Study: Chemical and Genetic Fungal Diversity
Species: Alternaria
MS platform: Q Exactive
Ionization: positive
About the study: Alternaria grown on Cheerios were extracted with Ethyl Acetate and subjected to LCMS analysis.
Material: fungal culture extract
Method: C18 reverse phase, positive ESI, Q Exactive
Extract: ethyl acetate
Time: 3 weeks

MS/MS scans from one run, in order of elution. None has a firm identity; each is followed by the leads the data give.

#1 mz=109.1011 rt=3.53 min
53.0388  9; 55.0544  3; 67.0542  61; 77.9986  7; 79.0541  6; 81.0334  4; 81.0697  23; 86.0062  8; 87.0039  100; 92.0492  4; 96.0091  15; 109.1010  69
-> Ion formula C8H13+; adduct and structure open.

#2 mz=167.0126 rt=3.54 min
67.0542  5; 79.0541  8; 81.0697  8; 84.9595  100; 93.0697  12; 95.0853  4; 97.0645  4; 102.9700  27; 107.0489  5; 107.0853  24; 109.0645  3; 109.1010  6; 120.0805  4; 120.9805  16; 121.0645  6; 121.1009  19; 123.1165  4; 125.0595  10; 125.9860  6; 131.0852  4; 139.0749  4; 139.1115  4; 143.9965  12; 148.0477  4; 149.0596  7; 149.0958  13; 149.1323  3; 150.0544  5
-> Reads as inorganic or metal-containing ion. A better scan would help confirm this. Confidence 0.78.

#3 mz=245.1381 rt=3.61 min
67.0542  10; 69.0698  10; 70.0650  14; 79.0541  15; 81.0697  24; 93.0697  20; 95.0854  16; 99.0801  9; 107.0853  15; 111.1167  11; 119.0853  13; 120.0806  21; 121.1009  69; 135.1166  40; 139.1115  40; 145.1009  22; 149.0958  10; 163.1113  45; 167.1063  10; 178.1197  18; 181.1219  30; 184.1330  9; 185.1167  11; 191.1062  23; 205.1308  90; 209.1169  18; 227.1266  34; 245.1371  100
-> Precursor loses H2O to 227.1266, 2 H2O to 209.1169, 3 H2O to 191.1062, CH2O2 + H2O to 181.1219. Small ions: 139.1115 C9H15O+, 135.1166 C10H15+, 120.0806 C8H10N+, 111.1167 C8H15+, 107.0853 C8H11+, 99.0801 C6H11O+, 95.0854 C7H11+, 93.0697 C7H9+, 81.0697 C6H9+, 79.0541 C6H7+, 70.0650 C4H8N+, 69.0698 C5H9+, 67.0542 C5H7+. Often a marker: 120.0806 (phenylalanine immonium), 70.0650 (proline immonium); isomers are possible.

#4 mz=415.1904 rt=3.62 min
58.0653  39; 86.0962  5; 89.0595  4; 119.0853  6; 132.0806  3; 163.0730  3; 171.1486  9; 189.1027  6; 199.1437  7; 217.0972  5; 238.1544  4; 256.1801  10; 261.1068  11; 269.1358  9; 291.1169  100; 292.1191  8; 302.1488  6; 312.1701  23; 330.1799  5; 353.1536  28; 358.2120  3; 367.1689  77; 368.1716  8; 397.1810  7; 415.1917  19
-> C14H28N6NaO7+; most likely C14H28N6O7 as [M+Na]+. No structure assigned. This ion alone may not settle the call. Confidence 0.74.
Assigned peaks: 58.0653 C3H8N+ | 86.0962 C5H12N+ | 119.0853 C9H11+ | 171.1486 C9H19N2O+ | 189.1027 C11H13N2O+ | 199.1437 C10H19N2O2+ | 217.0972 C12H13N2O2+ (loss of C2H15N4NaO5) | 238.1544 C12H20N3O2+ (loss of C2H8N3NaO5) | 261.1068 C10H17N2O6+ (loss of C4H11N4NaO) | 291.1169 C9H17N5O6+• | 353.1536 C12H22N6NaO5+ (loss of C2H6O2) | 367.1689 C13H24N6NaO5+ (loss of CH4O2) | 397.1810 C14H26N6NaO6+ (loss of H2O) | 415.1917 C14H28N6NaO7+ (precursor)

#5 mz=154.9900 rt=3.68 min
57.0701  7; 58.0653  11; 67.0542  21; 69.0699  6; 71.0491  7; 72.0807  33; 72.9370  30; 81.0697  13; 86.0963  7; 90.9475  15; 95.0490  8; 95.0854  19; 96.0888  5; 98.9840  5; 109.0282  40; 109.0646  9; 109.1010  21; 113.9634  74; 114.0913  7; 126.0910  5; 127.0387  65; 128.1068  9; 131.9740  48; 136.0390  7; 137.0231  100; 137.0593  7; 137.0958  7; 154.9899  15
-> Reads as iron adduct ion (FeC4H7N2O+). Confidence 0.93.

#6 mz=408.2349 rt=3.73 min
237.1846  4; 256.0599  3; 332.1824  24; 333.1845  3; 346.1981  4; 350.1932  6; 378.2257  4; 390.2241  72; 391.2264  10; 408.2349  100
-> Best ion formula, uncertain: C20H35NNaO6+. Confidence 0.65.
Assigned peaks: 237.1846 C15H25O2+ (loss of C5H10NNaO4) | 332.1824 C17H27NNaO4+ (loss of C3H8O2) | 346.1981 C18H29NNaO4+ (loss of C2H6O2) | 350.1932 C17H29NNaO5+ (loss of C3H6O) | 390.2241 C20H33NNaO5+ (loss of H2O) | 408.2349 C20H35NNaO6+ (precursor)

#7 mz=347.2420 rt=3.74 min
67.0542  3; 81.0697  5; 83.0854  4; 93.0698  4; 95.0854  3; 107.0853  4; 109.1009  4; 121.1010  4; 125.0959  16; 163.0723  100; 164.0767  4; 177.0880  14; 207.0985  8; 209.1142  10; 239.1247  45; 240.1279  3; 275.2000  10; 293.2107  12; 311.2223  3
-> Best ion formula, uncertain: C18H35O6+. Much of the strong signal is not assigned to this ion.

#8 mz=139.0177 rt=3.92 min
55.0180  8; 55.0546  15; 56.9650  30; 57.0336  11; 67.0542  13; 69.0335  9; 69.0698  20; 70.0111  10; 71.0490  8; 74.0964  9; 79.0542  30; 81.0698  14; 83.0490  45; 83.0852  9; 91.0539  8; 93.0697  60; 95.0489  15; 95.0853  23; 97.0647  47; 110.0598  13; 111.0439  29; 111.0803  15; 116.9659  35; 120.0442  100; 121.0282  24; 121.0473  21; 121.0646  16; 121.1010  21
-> Reads as calcium adduct ion (CaC4H7N2O+). A better scan would help confirm this. Confidence 0.77.
